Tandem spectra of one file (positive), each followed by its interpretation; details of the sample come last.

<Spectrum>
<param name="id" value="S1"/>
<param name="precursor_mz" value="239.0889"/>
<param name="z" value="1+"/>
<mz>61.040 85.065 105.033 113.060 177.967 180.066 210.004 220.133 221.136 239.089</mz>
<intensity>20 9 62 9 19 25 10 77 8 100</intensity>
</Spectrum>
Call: Ion formula probably C10H16NaO5+. This ion alone may not settle the call. Retention time: 2.3 min.

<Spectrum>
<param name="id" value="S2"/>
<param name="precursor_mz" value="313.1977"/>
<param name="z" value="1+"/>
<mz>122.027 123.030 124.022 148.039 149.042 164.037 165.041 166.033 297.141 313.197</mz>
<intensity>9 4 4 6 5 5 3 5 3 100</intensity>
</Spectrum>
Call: Unknown. Retention time: 2.3 min.

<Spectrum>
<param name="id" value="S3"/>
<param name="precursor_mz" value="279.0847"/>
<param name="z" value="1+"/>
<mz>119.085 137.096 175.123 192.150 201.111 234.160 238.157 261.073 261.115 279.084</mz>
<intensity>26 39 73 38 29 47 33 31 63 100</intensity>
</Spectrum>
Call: Mass differences fit H2O to 261.073. Fragments with one fitting formula: 137.096 C9H13O+, 119.085 C9H11+. Retention time: 2.2 min.

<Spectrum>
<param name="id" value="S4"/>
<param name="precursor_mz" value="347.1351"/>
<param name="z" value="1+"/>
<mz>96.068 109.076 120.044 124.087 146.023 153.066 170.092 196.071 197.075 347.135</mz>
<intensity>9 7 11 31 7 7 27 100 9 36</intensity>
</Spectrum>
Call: Fragments with one fitting formula: 170.092 C7H12N3O2+, 153.066 C7H9N2O2+, 124.087 C6H10N3+, 109.076 C6H9N2+. Tentative formulas, best first: C16H19N4O5+ 0.31. Retention time: 2.2 min.

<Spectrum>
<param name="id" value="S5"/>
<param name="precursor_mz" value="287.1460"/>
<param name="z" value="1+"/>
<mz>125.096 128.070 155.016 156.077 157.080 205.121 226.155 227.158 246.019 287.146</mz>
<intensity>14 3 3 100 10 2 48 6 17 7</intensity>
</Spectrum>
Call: Fragments with one fitting formula: 156.077 C6H10N3O2+, 125.096 C8H13O+. Retention time: 2.2 min.

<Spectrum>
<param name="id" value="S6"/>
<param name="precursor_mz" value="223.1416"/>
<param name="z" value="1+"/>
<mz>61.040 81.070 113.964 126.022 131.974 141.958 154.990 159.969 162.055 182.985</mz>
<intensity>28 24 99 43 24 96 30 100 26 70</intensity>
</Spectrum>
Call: Composition C10H20N2NaO2+; not identified further. This ion alone may not settle the call. Some main peaks are unassigned, so the spectrum may be mixed. Retention time: 2.3 min.

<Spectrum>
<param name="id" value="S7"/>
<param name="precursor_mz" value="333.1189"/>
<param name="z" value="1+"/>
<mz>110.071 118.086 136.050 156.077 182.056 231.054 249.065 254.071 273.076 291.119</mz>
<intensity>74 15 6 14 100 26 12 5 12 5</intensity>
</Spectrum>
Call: Fragments with one fitting formula: 156.077 C6H10N3O2+, 118.086 C5H12NO2+, 110.071 C5H8N3+. Possible markers: 110.071 (histidine immonium). Tentative formulas, best first: C15H17N4O5+ 0.19. Retention time: 2.2 min.

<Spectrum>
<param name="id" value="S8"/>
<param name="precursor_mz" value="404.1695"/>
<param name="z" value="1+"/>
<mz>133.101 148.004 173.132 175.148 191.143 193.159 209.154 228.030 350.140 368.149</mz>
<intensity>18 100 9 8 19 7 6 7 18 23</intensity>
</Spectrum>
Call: Mass differences fit 2 H2O to 368.149. Fragments with one fitting formula: 173.132 C13H17+, 133.101 C10H13+. Retention time: 2.2 min.

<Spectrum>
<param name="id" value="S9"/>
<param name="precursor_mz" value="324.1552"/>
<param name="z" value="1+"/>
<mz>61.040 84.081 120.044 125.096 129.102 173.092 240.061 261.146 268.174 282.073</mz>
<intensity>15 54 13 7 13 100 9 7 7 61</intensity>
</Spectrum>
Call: Fragments with one fitting formula: 173.092 C7H13N2O3+, 129.102 C6H13N2O+, 84.081 C5H10N+. Possible markers: 84.081 (lysine or pipecolate immonium). Retention time: 2.3 min.

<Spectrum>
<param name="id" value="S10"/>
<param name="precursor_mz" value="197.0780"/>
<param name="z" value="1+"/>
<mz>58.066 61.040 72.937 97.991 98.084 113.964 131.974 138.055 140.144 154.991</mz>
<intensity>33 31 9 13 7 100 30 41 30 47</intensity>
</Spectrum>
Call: Fragments with one fitting formula: 138.055 C7H8NO2+. Retention time: 2.2 min.

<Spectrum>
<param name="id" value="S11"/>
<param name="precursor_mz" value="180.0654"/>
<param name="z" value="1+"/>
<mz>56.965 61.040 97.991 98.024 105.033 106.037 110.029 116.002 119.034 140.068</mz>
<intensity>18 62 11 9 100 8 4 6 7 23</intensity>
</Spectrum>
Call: Composition C9H10NO3+; not identified further. Some main peaks are unassigned, so the spectrum may be mixed. Retention time: 2.1 min.

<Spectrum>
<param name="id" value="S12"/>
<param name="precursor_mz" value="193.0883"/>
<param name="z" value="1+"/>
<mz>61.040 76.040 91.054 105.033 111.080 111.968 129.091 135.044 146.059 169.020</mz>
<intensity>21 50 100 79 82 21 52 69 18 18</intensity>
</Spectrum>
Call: Unknown. Retention time: 2.2 min.

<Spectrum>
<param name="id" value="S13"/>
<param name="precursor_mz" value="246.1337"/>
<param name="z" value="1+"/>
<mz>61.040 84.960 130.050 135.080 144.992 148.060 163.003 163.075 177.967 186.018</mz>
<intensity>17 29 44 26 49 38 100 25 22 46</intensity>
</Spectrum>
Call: Composition C11H20NO5+; not identified further. This scan alone may not settle the call. Some main peaks are unassigned, so the spectrum may be mixed. Retention time: 2.3 min.

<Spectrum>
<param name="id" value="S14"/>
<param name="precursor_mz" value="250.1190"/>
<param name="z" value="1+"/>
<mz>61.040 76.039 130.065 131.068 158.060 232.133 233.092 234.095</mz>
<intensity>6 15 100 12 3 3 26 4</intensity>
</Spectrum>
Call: Mass differences fit NH3 to 233.092. Tentative formulas, best first: C12H16N3O3+ 0.89. If C12H16N3O3+: fragment formulas: 233.092 C12H13N2O3+, 130.065 C9H8N+, 76.039 C2H6NO2+. Retention time: 2.1 min.

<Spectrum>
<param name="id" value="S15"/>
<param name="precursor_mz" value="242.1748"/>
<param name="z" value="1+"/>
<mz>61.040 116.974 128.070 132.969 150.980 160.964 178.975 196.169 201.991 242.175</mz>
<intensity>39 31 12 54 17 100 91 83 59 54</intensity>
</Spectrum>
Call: Composition C13H24NO3+; not identified further. This scan alone may not settle the call. Some main peaks are unassigned, so the spectrum may be mixed. Retention time: 2.2 min.

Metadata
Species: Rattus norvegicus
MS platform: Q Exactive
Study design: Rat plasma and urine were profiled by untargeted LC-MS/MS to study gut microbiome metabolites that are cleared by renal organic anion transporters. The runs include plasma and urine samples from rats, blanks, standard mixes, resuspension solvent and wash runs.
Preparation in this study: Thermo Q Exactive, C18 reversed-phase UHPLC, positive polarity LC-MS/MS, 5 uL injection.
Method: C18 RP-UHPLC, Q Exactive, positive mode
Material: urine
Tags: Urine, Plasma, metabolomics
